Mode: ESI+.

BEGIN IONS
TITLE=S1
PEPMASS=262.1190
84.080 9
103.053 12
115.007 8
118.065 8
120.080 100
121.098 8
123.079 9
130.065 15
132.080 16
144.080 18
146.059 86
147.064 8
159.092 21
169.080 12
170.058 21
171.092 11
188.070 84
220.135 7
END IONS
Tentatively Glycyl-tryptophan, NCC(=O)NC(Cc1c[nH]c2ccccc12)C(=O)O or a related isomer (C13H15N3O3, [M+H]+). Class: Carboxylic acids and derivatives. (p = 0.70). It comes off at 1.6 min.
Possible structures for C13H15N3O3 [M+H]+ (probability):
- Glycyl-tryptophan, NCC(=O)NC(Cc1c[nH]c2ccccc12)C(=O)O: 0.70
- something else: 0.30
Peak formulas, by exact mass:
- 84.080 C5H10N+
- 103.053 C8H7+
- 118.065 C8H8N+
- 120.080 C8H10N+
- 130.065 C9H8N+
- 132.080 C9H10N+
- 144.080 C10H10N+
- 146.059 C9H8NO+
- 159.092 C10H11N2+
- 170.058 C11H8NO+ (C2H8N2O2 lost)
- 171.092 C11H11N2+ (C2H5NO3 lost)
- 188.070 C11H10NO2+ (C2H6N2O lost)

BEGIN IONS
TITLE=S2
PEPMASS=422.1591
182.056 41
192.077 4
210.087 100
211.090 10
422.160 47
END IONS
Tentatively O=c1n(CCCN2CCN(c3ccc(O)c(Cl)c3)CC2)nc2n1C=CC(O)C2O (C19H24ClN5O4, [M+H]+). (p = 0.50). It comes off at 1.4 min.
Possible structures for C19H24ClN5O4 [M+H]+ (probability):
- O=c1n(CCCN2CCN(c3ccc(O)c(Cl)c3)CC2)nc2n1C=CC(O)C2O: 0.50
- something else: 0.50

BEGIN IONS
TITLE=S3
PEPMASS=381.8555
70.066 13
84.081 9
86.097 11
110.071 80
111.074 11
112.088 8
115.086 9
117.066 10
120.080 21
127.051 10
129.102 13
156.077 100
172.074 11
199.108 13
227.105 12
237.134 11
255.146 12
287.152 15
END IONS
Fragments with one fitting formula: 115.086 C5H11N2O+, 86.097 C5H12N+, 84.081 C5H10N+, 70.066 C4H8N+. It comes off at 3.0 min.

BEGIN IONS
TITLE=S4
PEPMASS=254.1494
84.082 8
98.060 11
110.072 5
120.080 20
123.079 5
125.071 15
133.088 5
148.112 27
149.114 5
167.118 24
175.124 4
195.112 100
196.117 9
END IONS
C12H20N3O3+; most likely C12H19N3O3 as [M+H]+. No structure assigned. This scan alone may not settle the call. (p = 0.91). It comes off at 0.8 min.
Possible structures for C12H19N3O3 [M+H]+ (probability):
- CC(=O)NCCCC1NC(=O)C2CCCN2C1=O (in silico): 0.19
- something else: 0.81
Peak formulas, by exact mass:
- 84.082 C5H10N+
- 98.060 C5H8NO+
- 120.080 C8H10N+
- 125.071 C6H9N2O+
- 148.112 C10H14N+
- 167.118 C9H15N2O+ (C3H5NO2 lost)
- 175.124 C11H15N2+ (CH5NO3 lost)
- 195.112 C10H15N2O2+ (C2H5NO lost)

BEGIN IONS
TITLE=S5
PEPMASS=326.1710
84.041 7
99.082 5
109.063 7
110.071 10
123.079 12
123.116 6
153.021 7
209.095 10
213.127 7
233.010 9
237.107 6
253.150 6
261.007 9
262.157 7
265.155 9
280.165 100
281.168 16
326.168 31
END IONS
C15H24N3O5+; most likely C15H23N3O5 as [M+H]+. No structure assigned. This scan alone may not settle the call. (p = 0.76). It comes off at 2.0 min.
Possible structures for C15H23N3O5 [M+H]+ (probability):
- O=C(O)CCCCCCCC(=O)NC(Cc1cnc[nH]1)C(=O)O (in silico): 0.14
- something else: 0.86
Peak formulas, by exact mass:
- 99.082 C6H11O+
- 110.071 C5H8N3+
- 123.116 C9H15+
- 262.157 C14H20N3O2+ (CH2O2 + H2O lost)
- 265.155 C14H21N2O3+ (CH3NO2 lost)
- 280.165 C14H22N3O3+ (CH2O2 lost)
- 326.168 precursor

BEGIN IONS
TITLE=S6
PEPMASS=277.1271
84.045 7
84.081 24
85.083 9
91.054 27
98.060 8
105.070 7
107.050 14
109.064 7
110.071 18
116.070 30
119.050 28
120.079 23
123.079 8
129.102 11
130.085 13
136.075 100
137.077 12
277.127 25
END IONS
Fragments with one fitting formula: 116.070 C5H10NO2+, 84.081 C5H10N+, 84.045 C4H6NO+. Tentative formulas, best first: C13H17N4O3+, score 0.08. It comes off at 0.6 min.

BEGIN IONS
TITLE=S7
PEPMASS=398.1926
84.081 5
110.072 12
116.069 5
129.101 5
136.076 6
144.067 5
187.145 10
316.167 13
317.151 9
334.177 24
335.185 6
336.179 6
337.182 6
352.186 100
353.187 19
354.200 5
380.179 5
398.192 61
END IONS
Tentative composition C18H28N3O7+. (p = 0.64). It comes off at 3.0 min.
Peak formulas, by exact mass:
- 84.081 C5H10N+
- 110.072 C5H8N3+
- 116.069 C5H10NO2+
- 129.101 C6H13N2O+
- 136.076 C8H10NO+
- 144.067 C6H10NO3+
- 187.145 C9H19N2O2+
- 316.167 C17H22N3O3+ (CH6O4 lost)
- 317.151 C17H21N2O4+ (CH7NO3 lost)
- 334.177 C17H24N3O4+ (CH2O2 + H2O lost)
- 352.186 C17H26N3O5+ (CH2O2 lost)
- 354.200 C17H28N3O5+ (CO2 lost)
- 380.179 C18H26N3O6+ (H2O lost)
- 398.192 precursor

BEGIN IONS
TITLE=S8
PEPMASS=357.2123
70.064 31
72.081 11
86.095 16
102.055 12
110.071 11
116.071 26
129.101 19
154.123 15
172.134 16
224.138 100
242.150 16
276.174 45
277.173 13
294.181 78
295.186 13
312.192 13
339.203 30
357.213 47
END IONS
Tentative composition C16H29N4O5+. (p = 0.54). It comes off at 2.9 min.
Peak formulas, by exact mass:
- 70.064 C4H8N+
- 72.081 C4H10N+
- 86.095 C5H12N+
- 102.055 C4H8NO2+
- 110.071 C5H8N3+
- 116.071 C5H10NO2+
- 129.101 C6H13N2O+
- 154.123 C9H16NO+
- 172.134 C9H18NO2+
- 224.138 C11H18N3O2+
- 242.150 C11H20N3O3+
- 277.173 C12H25N2O5+ (C4H4N2 lost)
- 294.181 C15H24N3O3+ (CH5NO2 lost)
- 312.192 C15H26N3O4+ (CH3NO lost)
- 339.203 C16H27N4O4+ (H2O lost)
- 357.213 precursor

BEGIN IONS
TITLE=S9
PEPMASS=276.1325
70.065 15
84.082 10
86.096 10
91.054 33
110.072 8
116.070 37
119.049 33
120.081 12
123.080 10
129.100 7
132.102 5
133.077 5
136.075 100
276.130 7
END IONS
Tentative formulas, best first: C14H18N3O3+, score 0.53. The first would be C14H17N3O3 as [M+H]+. Under C14H18N3O3+: fragment formulas: 136.075 C8H10NO+, 133.077 C8H9N2+, 132.102 C6H14NO2+, 129.100 C6H13N2O+, 120.081 C8H10N+, 119.049 C8H7O+, 116.070 C5H10NO2+, 91.054 C7H7+, 86.096 C5H12N+, 84.082 C5H10N+, 70.065 C4H8N+. It comes off at 0.8 min.

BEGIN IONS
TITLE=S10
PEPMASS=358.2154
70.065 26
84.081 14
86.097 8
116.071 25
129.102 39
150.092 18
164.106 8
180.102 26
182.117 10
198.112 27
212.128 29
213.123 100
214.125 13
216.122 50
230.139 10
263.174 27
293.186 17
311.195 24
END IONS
Fragments with one fitting formula: 116.071 C5H10NO2+, 86.097 C5H12N+, 84.081 C5H10N+, 70.065 C4H8N+. It comes off at 3.0 min.

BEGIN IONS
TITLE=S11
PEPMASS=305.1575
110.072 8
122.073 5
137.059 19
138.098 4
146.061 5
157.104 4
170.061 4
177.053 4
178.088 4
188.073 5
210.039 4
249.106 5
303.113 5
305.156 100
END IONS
Tentative composition C12H26NaO7+. Another ion of the same compound would help confirm this. It comes off at 2.1 min.

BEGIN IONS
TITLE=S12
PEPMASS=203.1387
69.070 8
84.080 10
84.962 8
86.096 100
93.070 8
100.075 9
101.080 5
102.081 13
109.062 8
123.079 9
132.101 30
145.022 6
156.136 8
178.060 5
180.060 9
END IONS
Tentatively Ala-Leu, CC(C)CC(NC(=O)C(C)N)C(=O)O or a related isomer (C9H18N2O3, [M+H]+). (p = 0.50). It comes off at 0.6 min.
Possible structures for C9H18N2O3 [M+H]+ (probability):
- Ala-Leu, CC(C)CC(NC(=O)C(C)N)C(=O)O: 0.50
- Ala-Ile, CCC(C)C(NC(=O)C(C)N)C(=O)O: 0.10
- something else: 0.40
Peak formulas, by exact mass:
- 69.070 C5H9+
- 84.080 C5H10N+
- 86.096 C5H12N+
- 93.070 C7H9+
- 100.075 C5H10NO+
- 109.062 C2H9N2O3+ (C7H10 lost)
- 132.101 C6H14NO2+ (C3H5NO lost)

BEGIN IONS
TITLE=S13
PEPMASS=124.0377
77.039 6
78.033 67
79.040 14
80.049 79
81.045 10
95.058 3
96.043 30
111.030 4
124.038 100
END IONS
[M+H]+ of C6H5NO2, probably nicotinic acid, O=C(O)c1cccnc1. Class: Pyridines and derivatives. (p = 0.89). It comes off at 0.3 min.
Possible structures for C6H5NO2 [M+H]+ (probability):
- nicotinic acid, O=C(O)c1cccnc1: 0.89
- something else: 0.11
Peak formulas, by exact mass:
- 78.033 C5H4N+ (CH2O2 lost)
- 80.049 C5H6N+ (CO2 lost)
- 96.043 C5H6NO+ (CO lost)
- 124.038 precursor

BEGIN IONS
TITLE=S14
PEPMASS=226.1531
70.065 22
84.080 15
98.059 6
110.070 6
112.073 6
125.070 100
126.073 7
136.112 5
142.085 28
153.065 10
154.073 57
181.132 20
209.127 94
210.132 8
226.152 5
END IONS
C11H20N3O2+; most likely C11H19N3O2 as [M+H]+. No structure assigned. Class: Carboxylic acids and derivatives. This scan alone may not settle the call. (p = 0.75). It comes off at 0.4 min.
Possible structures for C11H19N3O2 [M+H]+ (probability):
- NCCCCC1NC(=O)C2CCCN2C1=O: 0.30
- something else: 0.70
Peak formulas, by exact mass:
- 70.065 C4H8N+
- 84.080 C5H10N+
- 98.059 C5H8NO+
- 110.070 C5H8N3+
- 125.070 C6H9N2O+
- 136.112 C9H14N+ (C2H6N2O2 lost)
- 142.085 C7H12NO2+ (C4H8N2 lost)
- 153.065 C7H9N2O2+ (C4H11N lost)
- 181.132 C10H17N2O+ (CH3NO lost)
- 209.127 C11H17N2O2+ (NH3 lost)
- 226.152 precursor

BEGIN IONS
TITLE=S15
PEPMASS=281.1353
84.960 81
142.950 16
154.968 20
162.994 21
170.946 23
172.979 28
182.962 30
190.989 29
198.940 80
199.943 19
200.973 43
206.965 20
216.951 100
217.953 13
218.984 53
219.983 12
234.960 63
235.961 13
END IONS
Unknown. It comes off at 0.2 min.

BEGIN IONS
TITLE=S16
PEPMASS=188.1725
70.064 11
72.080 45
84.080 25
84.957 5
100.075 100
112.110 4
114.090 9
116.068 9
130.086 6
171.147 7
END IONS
[M+H]+ of C9H21N3O, probably N1-Acetylspermidine, CC(=O)NCCCNCCCCN. Class: Carboximidic acids and derivatives. (p = 0.85). It comes off at 0.2 min.
Possible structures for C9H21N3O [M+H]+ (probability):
- N1-Acetylspermidine, CC(=O)NCCCNCCCCN: 0.85
- something else: 0.15
Peak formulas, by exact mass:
- 70.064 C4H8N+
- 72.080 C4H10N+ (piece *CCCCN)
- 84.080 C5H10N+
- 100.075 C5H10NO+ (piece *CCCNC(C)=O)
- 112.110 C7H14N+ (C2H8N2O lost)
- 114.090 C6H12NO+ (C3H10N2 lost)
- 171.147 C9H19N2O+ (NH3 lost)

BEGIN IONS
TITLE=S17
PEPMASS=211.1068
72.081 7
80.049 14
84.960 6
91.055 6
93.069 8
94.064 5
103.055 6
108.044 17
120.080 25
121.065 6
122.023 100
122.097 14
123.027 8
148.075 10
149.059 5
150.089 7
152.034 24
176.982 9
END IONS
C10H15N2O3+; most likely C10H14N2O3 as [M+H]+. No structure assigned. (p = 0.75). It comes off at 1.3 min.
Peak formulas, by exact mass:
- 72.081 C4H10N+
- 80.049 C5H6N+
- 91.055 C7H7+
- 93.069 C7H9+
- 94.064 C6H8N+
- 103.055 C8H7+
- 108.044 C6H6NO+
- 120.080 C8H10N+ (C2H5NO3 lost)
- 121.065 C8H9O+ (C2H6N2O2 lost)
- 122.023 C6H4NO2+ (C4H11NO lost)
- 122.097 C8H12N+ (C2H3NO3 lost)
- 148.075 C9H10NO+ (CH5NO2 lost)
- 149.059 C9H9O2+ (CH6N2O lost)
- 150.089 C9H12NO+ (CH3NO2 lost)
- 152.034 C7H6NO3+ (C3H9N lost)

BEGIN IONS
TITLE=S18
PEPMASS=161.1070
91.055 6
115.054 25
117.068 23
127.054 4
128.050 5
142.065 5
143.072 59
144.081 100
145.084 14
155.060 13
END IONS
[M+H]+ of C10H12N2, probably Tryptamine, NCCc1c[nH]c2ccccc12. (p = 0.83). It comes off at 1.2 min.
Possible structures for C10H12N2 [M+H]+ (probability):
- Tryptamine, NCCc1c[nH]c2ccccc12: 0.83
- something else: 0.17
Peak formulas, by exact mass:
- 91.055 C7H7+ (C3H6N2 lost)
- 115.054 C9H7+ (CH6N2 lost)
- 117.068 C9H9+ (CH4N2 lost)
- 144.081 C10H10N+ (NH3 lost)

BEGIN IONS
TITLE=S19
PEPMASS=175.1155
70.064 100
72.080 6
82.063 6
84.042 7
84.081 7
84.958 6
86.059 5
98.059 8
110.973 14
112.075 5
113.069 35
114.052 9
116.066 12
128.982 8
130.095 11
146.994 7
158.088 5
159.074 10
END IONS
Losses from the precursor: CH3NO to 130.095. Fragments with one fitting formula: 86.059 C4H8NO+. It comes off at 0.3 min.

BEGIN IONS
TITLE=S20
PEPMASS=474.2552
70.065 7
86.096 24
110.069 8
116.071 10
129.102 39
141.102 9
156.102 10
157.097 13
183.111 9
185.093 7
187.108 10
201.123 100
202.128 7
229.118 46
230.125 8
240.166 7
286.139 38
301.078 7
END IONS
C20H36N5O8+; most likely C20H35N5O8 as [M+H]+. No structure assigned. This scan alone may not settle the call. (p = 0.84). It comes off at 3.0 min.
Peak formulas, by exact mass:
- 70.065 C4H8N+
- 86.096 C5H12N+
- 116.071 C5H10NO2+
- 129.102 C6H13N2O+
- 141.102 C7H13N2O+
- 156.102 C8H14NO2+
- 157.097 C7H13N2O2+
- 187.108 C8H15N2O3+
- 201.123 C9H17N2O3+
- 229.118 C10H17N2O4+
- 230.125 C8H16N5O3+
- 240.166 C7H22N5O4+
- 286.139 C12H20N3O5+
- 301.078 C10H13N4O7+

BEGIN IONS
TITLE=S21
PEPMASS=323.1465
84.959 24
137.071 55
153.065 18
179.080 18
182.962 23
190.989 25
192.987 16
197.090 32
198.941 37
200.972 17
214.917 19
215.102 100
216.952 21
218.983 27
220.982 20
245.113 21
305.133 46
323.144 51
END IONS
Tentative formulas, best first: C12H23N2O8+, score 0.08. It comes off at 0.2 min.

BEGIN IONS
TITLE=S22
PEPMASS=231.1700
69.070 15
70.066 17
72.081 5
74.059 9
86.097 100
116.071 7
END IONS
Tentatively H-Ile-Val-OH, CCC(C)C(N)C(=O)NC(C(=O)O)C(C)C or a related isomer (C11H22N2O3, [M+H]+). (p = 0.55). It comes off at 0.7 min.
Possible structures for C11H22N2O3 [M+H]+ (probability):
- H-Ile-Val-OH, CCC(C)C(N)C(=O)NC(C(=O)O)C(C)C: 0.50
- Leucylvaline, CC(C)CC(N)C(=O)NC(C(=O)O)C(C)C: 0.06
- something else: 0.44
Peak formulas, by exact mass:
- 69.070 C5H9+
- 70.066 C4H8N+
- 72.081 C4H10N+
- 74.059 C3H8NO+
- 86.097 C5H12N+
- 116.071 C5H10NO2+

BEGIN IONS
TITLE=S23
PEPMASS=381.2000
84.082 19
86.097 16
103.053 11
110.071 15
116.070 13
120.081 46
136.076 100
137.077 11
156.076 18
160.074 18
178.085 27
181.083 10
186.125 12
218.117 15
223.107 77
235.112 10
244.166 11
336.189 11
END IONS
Fragments with one fitting formula: 116.070 C5H10NO2+, 86.097 C5H12N+, 84.082 C5H10N+. Tentative formulas, best first: C19H29N2O6+, score 0.26. It comes off at 3.2 min.

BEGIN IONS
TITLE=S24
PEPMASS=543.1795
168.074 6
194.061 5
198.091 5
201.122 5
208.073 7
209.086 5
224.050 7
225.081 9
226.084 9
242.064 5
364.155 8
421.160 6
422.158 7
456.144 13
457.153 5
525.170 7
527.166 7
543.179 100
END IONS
Losses from the precursor: H2O to 525.170. It comes off at 2.9 min.

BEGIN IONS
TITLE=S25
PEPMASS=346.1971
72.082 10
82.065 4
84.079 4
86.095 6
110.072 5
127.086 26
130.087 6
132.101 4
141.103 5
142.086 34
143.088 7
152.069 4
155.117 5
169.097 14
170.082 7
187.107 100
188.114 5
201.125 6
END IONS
Tentatively Asp-Val-Leu, CC(C)CC(NC(=O)C(NC(=O)C(N)CC(=O)O)C(C)C)C(=O)O or a related isomer (C15H27N3O6, [M+H]+). Class: Polypeptides. (p = 0.50). It comes off at 2.9 min.
Possible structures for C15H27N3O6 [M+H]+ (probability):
- Asp-Val-Leu, CC(C)CC(NC(=O)C(NC(=O)C(N)CC(=O)O)C(C)C)C(=O)O: 0.17
- Asp-Val-Ile, CCC(C)C(NC(=O)C(NC(=O)C(N)CC(=O)O)C(C)C)C(=O)O: 0.08
- something else: 0.75
Peak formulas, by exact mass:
- 72.082 C4H10N+
- 82.065 C5H8N+
- 84.079 C5H10N+
- 86.095 C5H12N+
- 110.072 C5H8N3+
- 127.086 C6H11N2O+
- 130.087 C6H12NO2+
- 132.101 C6H14NO2+
- 141.103 C7H13N2O+
- 142.086 C7H12NO2+
- 152.069 C8H10NO2+
- 155.117 C8H15N2O+
- 169.097 C8H13N2O2+
- 170.082 C8H12NO3+
- 187.107 C8H15N2O3+

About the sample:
Organism or sample type: Homo sapiens
Acquired on: maXis
Study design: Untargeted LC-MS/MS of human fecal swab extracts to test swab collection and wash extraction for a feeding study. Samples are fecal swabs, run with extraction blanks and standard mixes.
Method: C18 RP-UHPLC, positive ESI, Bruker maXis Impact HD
Material: feces (swab extract)
Extract: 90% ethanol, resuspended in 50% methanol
Study: feeding study
Keywords: human, fecal, swab wash test
